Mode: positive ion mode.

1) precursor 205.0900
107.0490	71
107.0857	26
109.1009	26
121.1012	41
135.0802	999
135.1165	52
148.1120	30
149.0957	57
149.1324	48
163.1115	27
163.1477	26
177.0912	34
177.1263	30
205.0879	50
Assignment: Ranked ion formulas (unconfirmed): C9H17O3S+ 0.09. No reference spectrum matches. Eluted at 1671 s.

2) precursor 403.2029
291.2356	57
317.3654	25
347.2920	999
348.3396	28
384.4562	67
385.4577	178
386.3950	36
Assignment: Best ion formula, uncertain: C23H32O4P+. A better scan would help confirm this. Some main peaks are unassigned, so the spectrum may be mixed. Eluted at 1676 s.

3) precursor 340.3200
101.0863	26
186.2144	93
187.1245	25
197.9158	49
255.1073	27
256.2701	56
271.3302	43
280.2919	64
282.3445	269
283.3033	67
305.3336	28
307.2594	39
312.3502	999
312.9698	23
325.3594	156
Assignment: Best ion formula, uncertain: C21H42NO2+. Eluted at 1678 s.

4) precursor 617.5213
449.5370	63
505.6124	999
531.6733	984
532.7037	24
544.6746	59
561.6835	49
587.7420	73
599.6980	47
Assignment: Likely inorganic or metal-containing ion. A better scan would help confirm this. Eluted at 1681 s.

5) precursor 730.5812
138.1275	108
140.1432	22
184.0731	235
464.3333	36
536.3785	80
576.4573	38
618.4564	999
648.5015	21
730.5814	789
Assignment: Ranked ion formulas (unconfirmed): C41H80NO9+ 0.56. Top candidate: [M+H]+ of C41H79NO9. If C41H80NO9+: fragment formulas: 618.4564 C33H64NO9+, 536.3785 C27H54NO9+, 138.1275 C9H16N+. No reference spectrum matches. Eluted at 1683 s.

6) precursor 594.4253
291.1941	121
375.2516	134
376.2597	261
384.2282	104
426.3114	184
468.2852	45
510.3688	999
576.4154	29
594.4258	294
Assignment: Ranked ion formulas (unconfirmed): C34H61NO5P+ 0.43; C36H56N3O4+ 0.09. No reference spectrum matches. Eluted at 1686 s.

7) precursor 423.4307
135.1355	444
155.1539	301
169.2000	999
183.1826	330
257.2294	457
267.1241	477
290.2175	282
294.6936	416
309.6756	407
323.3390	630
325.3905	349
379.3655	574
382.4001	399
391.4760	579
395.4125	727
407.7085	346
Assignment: Best ion formula, uncertain: C27H55N2O+. A better scan would help confirm this. Eluted at 1690 s.

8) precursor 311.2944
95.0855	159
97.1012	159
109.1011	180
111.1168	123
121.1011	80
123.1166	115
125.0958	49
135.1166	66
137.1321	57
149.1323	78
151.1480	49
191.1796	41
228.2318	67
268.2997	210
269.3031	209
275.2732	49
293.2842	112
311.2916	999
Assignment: Mass differences fit H2O to 293.2842, 2 H2O to 275.2732. Low-mass fragments fit 151.1480 C11H19+, 137.1321 C10H17+, 123.1166 C9H15+, 111.1168 C8H15+, 109.1011 C8H13+, 97.1012 C7H13+, 95.0855 C7H11+. Formula: undetermined. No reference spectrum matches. Eluted at 1694 s.

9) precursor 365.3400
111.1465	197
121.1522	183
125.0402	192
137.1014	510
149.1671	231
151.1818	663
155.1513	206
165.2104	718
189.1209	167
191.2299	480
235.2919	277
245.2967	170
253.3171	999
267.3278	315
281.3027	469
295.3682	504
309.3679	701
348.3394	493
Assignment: Ion formula C24H45O2+; adduct and structure open. A better scan would help confirm this. Some main peaks are unassigned, so the spectrum may be mixed. Eluted at 1697 s.

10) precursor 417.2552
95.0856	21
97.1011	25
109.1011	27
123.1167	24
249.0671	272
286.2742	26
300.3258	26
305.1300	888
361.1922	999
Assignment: Ion C25H38O3P+, likely [M+H]+ of C25H37O3P; structure open. Likely class: Benzene and substituted derivatives. Eluted at 1699 s.
Candidates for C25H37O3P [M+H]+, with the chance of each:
CC(C)(C)c1ccc(OP(C)(=O)Oc2ccc(C(C)(C)C)cc2C(C)(C)C)cc1 (in silico), p=8%
Cc1ccc(OP(O)Oc2ccc(C(C)(C)C)cc2C(C)(C)C)c(C(C)(C)C)c1, p=5%
Cc1cc(C(C)(C)C)ccc1OP(O)Oc1ccc(C(C)(C)C)cc1C(C)(C)C, p=4%
something else, p=83%
Assigned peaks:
361.1922: C21H30O3P+ (C4H8 lost)
305.1300: C17H22O3P+
249.0671: C13H14O3P+

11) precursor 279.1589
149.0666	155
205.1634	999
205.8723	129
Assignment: Ion formula C16H23O4+; adduct and structure open. A better scan would help confirm this. Some main peaks are unassigned, so the spectrum may be mixed. Eluted at 1703 s.

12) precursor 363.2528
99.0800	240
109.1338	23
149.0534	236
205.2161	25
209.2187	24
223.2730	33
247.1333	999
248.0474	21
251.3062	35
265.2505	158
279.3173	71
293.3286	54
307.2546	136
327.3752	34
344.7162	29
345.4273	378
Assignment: Best ion formula, uncertain: C22H35O4+. Eluted at 1703 s.
Assigned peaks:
265.2505: C18H33O+ (C4H2O3 lost)
247.1333: C15H19O3+
99.0800: C6H11O+

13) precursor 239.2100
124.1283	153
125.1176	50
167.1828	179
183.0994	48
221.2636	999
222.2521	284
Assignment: Ion formula C14H27N2O+; adduct and structure open. A better scan would help confirm this. Some main peaks are unassigned, so the spectrum may be mixed. Eluted at 1706 s.

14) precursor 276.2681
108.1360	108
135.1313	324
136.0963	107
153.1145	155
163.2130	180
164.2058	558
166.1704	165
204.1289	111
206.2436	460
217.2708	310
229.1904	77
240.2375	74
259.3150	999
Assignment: Best ion formula, uncertain: C19H34N+. A better scan would help confirm this. Eluted at 1707 s.

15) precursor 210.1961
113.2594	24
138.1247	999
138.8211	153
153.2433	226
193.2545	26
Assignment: Ion formula C12H24N3+; adduct and structure open. A better scan would help confirm this. Some main peaks are unassigned, so the spectrum may be mixed. Eluted at 1713 s.

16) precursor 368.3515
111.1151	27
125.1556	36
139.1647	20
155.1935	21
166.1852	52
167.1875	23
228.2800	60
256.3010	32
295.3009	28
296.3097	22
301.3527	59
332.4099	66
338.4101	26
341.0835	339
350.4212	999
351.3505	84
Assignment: Best ion formula, uncertain: C23H46NO2+. Some main peaks are unassigned, so the spectrum may be mixed. Eluted at 1714 s.

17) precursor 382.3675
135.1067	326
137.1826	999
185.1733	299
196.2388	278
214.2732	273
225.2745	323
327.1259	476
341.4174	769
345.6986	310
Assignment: Best ion formula, uncertain: C24H48NO2+. Some main peaks are unassigned, so the spectrum may be mixed. Eluted at 1715 s.

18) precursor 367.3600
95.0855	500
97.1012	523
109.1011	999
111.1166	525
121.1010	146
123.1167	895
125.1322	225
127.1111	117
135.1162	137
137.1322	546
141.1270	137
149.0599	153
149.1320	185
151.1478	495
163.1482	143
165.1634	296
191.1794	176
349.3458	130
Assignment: Low-mass fragments fit 165.1634 C12H21+, 163.1482 C12H19+, 151.1478 C11H19+, 149.1320 C11H17+, 137.1322 C10H17+, 135.1162 C10H15+, 125.1322 C9H17+, 123.1167 C9H15+, 121.1010 C9H13+, 111.1166 C8H15+, 109.1011 C8H13+, 97.1012 C7H13+, 95.0855 C7H11+. Formula: undetermined. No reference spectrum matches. Eluted at 1718 s.

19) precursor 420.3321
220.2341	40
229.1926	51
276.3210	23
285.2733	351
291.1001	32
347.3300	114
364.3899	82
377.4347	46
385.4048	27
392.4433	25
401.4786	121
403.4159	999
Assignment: Best ion formula, uncertain: C22H46NO6+. A better scan would help confirm this. Eluted at 1720 s.

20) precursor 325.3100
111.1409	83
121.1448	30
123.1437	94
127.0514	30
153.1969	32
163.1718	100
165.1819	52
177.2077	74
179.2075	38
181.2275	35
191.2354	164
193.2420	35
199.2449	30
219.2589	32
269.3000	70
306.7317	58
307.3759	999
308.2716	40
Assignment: Ion formula C21H41O2+; adduct and structure open. A better scan would help confirm this. Some main peaks are unassigned, so the spectrum may be mixed. Eluted at 1723 s.

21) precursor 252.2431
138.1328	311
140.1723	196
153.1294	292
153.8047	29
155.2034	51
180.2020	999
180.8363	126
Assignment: Ion formula C15H30N3+; adduct and structure open. A better scan would help confirm this. Some main peaks are unassigned, so the spectrum may be mixed. Eluted at 1724 s.

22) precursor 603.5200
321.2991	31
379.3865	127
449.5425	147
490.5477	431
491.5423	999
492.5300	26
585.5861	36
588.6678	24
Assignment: Likely inorganic or metal-containing ion. A better scan would help confirm this. Eluted at 1725 s.

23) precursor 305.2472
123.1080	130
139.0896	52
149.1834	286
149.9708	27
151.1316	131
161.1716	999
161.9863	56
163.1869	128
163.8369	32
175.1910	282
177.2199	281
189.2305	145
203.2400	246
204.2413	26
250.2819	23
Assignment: Ion formula C20H33O2+; adduct and structure open. A better scan would help confirm this. Some main peaks are unassigned, so the spectrum may be mixed. Eluted at 1726 s.

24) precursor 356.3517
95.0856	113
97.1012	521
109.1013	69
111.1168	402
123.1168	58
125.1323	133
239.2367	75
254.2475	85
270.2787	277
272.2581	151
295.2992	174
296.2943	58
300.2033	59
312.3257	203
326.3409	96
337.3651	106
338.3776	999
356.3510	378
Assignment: Best ion formula, uncertain: C22H46NO2+. A better scan would help confirm this. Eluted at 1726 s.
Assigned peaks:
356.3510: C22H46NO2+ (precursor)
326.3409: C21H44NO+ (CH2O lost)
312.3257: C20H42NO+ (C2H4O lost)
296.2943: C19H38NO+ (C3H8O lost)
295.2992: C20H39O+ (C2H7NO lost)
272.2581: C16H34NO2+ (C6H12 lost)
270.2787: C17H36NO+ (C5H10O lost)
254.2475: C16H32NO+
239.2367: C16H31O+
125.1323: C9H17+
123.1168: C9H15+
111.1168: C8H15+
109.1013: C8H13+
97.1012: C7H13+
95.0856: C7H11+

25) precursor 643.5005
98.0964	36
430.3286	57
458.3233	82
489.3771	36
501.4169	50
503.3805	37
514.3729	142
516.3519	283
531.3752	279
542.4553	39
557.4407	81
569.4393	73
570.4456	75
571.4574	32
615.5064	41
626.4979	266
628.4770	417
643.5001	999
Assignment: Likely inorganic or metal-containing ion. A better scan would help confirm this. Eluted at 1728 s.

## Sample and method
Organism: Homo sapiens
MS platform: LTQ Orbitrap Velos
Sample metadata: time: 24 h; material: primary human airway epithelial cells; treatment: mock infection; method: lipidomics LC-MS/MS positive mode, HSS T3 column, LTQ Orbitrap Velos
Dataset: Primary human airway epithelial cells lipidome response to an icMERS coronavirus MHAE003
